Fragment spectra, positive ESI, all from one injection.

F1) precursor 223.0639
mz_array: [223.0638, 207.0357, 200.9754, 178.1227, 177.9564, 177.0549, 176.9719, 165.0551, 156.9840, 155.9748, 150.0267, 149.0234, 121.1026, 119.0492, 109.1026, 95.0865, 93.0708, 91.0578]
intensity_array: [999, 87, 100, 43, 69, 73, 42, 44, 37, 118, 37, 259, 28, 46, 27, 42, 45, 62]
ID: By mass alone: 95.0865 C7H11+, 93.0708 C7H9+. Observed at 0.8 min.

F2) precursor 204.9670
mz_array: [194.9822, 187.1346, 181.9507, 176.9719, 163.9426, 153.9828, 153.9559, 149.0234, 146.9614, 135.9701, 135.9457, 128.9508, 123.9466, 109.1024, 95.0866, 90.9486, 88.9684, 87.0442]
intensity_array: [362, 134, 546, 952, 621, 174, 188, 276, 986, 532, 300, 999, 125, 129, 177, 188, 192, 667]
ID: Likely inorganic or metal-containing ion. Estimated probability 0.80. Observed at 0.7 min.

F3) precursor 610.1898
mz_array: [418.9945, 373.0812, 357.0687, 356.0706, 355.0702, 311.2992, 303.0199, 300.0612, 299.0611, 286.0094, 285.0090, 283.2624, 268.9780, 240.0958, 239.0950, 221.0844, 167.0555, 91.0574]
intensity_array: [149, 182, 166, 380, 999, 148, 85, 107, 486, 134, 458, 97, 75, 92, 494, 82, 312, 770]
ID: Likely siloxane background ion. Estimated probability 0.95. Observed at 0.5 min.

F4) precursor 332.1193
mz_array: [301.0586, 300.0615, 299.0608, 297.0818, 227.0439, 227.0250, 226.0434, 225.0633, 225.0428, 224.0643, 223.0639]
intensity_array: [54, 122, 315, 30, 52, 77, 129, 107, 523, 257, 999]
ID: Likely siloxane background ion. Estimated probability 0.95. Observed at 0.7 min.

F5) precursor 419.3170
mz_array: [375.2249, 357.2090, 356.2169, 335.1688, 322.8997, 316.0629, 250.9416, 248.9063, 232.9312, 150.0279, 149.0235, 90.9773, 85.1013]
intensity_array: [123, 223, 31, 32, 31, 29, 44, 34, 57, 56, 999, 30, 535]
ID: Tentatively Diisononyl phthalate, CC(C)CCCCCCOC(=O)c1ccccc1C(=O)OCCCCCCC(C)C or a related isomer (C26H42O4, [M+H]+). Estimated probability 0.55. Observed at 0.6 min.
Peak formulas, by exact mass: 149.0235: C8H5O3+; 85.1013: C6H13+
Chance of each structure for C26H42O4 [M+H]+: Diisononyl phthalate, CC(C)CCCCCCOC(=O)c1ccccc1C(=O)OCCCCCCC(C)C: 0.55; Dinonyl phthalate, CCCCCCCCCOC(=O)c1ccccc1C(=O)OCCCCCCCCC: 0.04; not listed: 0.41

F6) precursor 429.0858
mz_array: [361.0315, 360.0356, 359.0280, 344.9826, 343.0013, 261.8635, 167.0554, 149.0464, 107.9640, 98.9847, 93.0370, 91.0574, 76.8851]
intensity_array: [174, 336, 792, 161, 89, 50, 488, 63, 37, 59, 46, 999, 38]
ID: Likely siloxane background ion. Estimated probability 0.95. Observed at 0.4 min.

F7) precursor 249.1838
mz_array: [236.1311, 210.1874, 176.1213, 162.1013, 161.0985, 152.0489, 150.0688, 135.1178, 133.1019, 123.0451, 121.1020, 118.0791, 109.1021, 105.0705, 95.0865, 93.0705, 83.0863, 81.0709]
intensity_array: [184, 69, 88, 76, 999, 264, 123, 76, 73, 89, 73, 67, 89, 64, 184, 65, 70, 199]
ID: C16H25O2+; most likely C16H24O2 as [M+H]+. No structure assigned. Some main peaks are unassigned, so the spectrum may be mixed. Observed at 0.5 min.

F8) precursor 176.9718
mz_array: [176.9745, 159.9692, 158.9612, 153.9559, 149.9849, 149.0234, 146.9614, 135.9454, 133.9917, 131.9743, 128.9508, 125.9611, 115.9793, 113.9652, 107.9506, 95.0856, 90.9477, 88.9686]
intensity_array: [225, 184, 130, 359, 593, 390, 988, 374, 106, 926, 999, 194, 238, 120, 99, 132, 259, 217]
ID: Likely inorganic or metal-containing ion. Estimated probability 0.80. Observed at 0.7 min.

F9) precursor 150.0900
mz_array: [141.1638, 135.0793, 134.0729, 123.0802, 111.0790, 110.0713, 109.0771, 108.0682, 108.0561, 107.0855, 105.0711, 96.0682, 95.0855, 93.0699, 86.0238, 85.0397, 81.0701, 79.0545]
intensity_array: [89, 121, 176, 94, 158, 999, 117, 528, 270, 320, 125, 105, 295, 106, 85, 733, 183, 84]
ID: By mass alone: 109.0771 C6H9N2+. Observed at 0.4 min.

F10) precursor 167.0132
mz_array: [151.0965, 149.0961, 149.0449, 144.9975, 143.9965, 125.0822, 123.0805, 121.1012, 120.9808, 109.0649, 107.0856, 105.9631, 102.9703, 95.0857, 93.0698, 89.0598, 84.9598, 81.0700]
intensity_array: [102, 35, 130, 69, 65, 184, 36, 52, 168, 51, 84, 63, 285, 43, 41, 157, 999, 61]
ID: Likely calcium adduct ion: CaC5H7N2O2+. This scan alone may not settle the call. Estimated probability 0.84. Observed at 0.6 min.

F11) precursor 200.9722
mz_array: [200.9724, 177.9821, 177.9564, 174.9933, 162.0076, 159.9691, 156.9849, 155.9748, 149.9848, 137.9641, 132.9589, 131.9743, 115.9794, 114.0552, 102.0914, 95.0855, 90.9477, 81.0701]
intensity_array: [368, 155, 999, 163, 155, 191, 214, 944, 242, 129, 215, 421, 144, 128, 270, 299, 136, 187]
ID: Likely inorganic or metal-containing ion. Estimated probability 0.80. Observed at 0.9 min.

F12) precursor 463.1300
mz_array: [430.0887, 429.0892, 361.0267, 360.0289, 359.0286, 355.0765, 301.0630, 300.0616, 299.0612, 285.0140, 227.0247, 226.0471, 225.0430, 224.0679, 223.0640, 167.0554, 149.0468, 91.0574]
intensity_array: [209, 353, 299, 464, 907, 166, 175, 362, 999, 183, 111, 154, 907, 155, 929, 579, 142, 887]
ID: Tentative composition C23H22F3N2O3S+. Likely class: Organooxygen compounds. Estimated probability 0.90. Observed at 0.8 min.
Peak formulas, by exact mass: 429.0892: C22H16F3N2O2S+ loss of CH6O; 361.0267: C17H8F3N2O2S+; 360.0289: C18H9F3NO2S+; 359.0286: C17H9F2N2O3S+; 91.0574: C4H11S+

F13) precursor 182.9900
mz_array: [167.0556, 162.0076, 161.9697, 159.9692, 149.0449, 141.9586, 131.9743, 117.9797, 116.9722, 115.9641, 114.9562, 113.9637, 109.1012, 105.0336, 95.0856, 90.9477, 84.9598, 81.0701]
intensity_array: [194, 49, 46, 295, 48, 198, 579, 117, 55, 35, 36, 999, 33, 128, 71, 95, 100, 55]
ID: Likely inorganic or metal-containing ion. Estimated probability 0.80. Observed at 0.7 min.

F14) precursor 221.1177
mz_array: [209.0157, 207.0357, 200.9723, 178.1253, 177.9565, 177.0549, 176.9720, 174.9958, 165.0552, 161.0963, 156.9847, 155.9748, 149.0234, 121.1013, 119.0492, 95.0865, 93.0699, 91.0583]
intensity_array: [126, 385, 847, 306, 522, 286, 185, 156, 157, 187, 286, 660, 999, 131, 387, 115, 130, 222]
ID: C13H17O3+; most likely C13H16O3 as [M+H]+. No structure assigned. Some main peaks are unassigned, so the spectrum may be mixed. Observed at 0.9 min.

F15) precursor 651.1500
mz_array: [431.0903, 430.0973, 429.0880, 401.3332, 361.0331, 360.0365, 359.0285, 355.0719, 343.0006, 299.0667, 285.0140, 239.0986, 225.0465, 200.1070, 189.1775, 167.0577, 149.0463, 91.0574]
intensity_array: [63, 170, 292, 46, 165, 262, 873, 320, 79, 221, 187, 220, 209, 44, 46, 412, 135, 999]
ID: Likely siloxane background ion. Estimated probability 0.95. Observed at 0.4 min.

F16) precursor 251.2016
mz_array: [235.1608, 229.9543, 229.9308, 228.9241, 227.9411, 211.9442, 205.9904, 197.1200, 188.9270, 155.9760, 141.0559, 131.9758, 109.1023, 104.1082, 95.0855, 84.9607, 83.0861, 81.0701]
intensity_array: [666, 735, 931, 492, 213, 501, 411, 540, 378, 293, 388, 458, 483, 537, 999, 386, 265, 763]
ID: Tentative composition C16H27O2+. Some main peaks are unassigned, so the spectrum may be mixed. Observed at 0.6 min.

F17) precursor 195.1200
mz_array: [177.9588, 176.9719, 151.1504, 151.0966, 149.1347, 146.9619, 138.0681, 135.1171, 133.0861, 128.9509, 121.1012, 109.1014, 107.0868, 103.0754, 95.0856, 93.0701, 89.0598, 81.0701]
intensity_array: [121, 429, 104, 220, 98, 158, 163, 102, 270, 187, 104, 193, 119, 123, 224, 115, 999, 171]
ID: By mass alone: 135.1171 C10H15+, 107.0868 C8H11+. Observed at 0.9 min.

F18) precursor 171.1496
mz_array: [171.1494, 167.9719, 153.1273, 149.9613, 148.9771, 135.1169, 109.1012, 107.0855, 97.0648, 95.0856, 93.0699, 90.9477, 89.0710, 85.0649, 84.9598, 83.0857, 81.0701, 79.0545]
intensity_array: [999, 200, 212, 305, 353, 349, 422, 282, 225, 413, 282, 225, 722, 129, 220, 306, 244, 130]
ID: Tentative composition C9H19N2O+. Estimated probability 0.59. Observed at 0.7 min.
Peak formulas, by exact mass: 171.1494: C9H19N2O+ precursor; 109.1012: C8H13+ loss of CH6N2O; 107.0855: C8H11+ loss of CH8N2O; 97.0648: C6H9O+ loss of C3H10N2; 95.0856: C7H11+ loss of C2H8N2O; 93.0699: C7H9+ loss of C2H10N2O; 89.0710: C3H9N2O+ loss of C6H10; 85.0649: C5H9O+ loss of C4H10N2; 83.0857: C6H11+ loss of C3H8N2O; 81.0701: C6H9+ loss of C3H10N2O; 79.0545: C6H7+ loss of C3H12N2O

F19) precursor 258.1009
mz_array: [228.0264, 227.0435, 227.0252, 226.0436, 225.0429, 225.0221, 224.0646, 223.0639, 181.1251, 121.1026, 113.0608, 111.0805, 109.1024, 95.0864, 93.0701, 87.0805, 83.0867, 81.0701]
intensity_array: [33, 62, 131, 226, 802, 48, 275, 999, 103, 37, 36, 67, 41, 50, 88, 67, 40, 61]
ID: Likely siloxane background ion. Estimated probability 0.95. Observed at 0.8 min.

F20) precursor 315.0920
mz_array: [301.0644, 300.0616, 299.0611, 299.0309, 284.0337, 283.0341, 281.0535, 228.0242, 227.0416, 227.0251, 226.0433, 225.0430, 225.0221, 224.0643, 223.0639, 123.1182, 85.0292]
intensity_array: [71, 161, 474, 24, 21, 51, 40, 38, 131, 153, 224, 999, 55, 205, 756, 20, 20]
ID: Likely siloxane background ion. Estimated probability 0.95. Observed at 0.8 min.

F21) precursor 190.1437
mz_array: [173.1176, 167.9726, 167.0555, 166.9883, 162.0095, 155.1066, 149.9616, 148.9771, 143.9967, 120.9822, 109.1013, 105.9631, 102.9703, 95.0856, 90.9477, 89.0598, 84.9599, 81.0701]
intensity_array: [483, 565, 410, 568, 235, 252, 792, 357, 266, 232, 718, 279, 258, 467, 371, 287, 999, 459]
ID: C9H20NO3+; most likely C9H16O3 as [M+NH4]+. No structure assigned. Some main peaks are unassigned, so the spectrum may be mixed. Observed at 0.8 min.

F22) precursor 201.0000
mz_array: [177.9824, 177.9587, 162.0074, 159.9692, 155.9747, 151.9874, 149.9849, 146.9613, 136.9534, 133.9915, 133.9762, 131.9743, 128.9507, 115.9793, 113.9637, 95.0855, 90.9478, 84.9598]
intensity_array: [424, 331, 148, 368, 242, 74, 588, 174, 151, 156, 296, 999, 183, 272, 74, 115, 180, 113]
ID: Likely inorganic or metal-containing ion. Estimated probability 0.80. Observed at 0.6 min.

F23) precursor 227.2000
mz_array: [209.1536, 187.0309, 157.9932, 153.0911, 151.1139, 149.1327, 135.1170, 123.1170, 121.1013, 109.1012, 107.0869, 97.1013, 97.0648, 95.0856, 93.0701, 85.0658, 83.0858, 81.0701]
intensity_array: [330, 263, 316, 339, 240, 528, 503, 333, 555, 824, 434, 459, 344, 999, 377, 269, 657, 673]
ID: C14H27O2+; most likely C14H26O2 as [M+H]+. No structure assigned. Estimated probability 0.77. Observed at 0.8 min.
Peak formulas, by exact mass: 149.1327: C11H17+ loss of C3H10O2; 123.1170: C9H15+; 121.1013: C9H13+; 109.1012: C8H13+; 107.0869: C8H11+; 97.1013: C7H13+; 97.0648: C6H9O+; 95.0856: C7H11+; 93.0701: C7H9+; 85.0658: C5H9O+; 83.0858: C6H11+; 81.0701: C6H9+

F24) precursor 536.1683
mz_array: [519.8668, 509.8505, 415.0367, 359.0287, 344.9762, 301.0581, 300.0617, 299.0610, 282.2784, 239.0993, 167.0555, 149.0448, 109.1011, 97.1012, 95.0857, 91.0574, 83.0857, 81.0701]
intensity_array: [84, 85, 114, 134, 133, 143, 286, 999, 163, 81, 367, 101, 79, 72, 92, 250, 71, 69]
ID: Likely siloxane background ion. Estimated probability 0.95. Observed at 0.6 min.

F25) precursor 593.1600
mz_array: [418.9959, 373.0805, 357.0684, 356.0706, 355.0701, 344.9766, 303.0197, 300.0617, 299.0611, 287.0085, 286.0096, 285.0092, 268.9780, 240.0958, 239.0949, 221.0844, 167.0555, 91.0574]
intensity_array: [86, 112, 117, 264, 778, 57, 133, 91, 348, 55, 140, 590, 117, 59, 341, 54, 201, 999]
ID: Likely siloxane background ion. Estimated probability 0.95. Observed at 0.5 min.

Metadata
Instrument: Q Exactive
Sample: run type: blank
Study: hair follicles propimycin detection
Tags: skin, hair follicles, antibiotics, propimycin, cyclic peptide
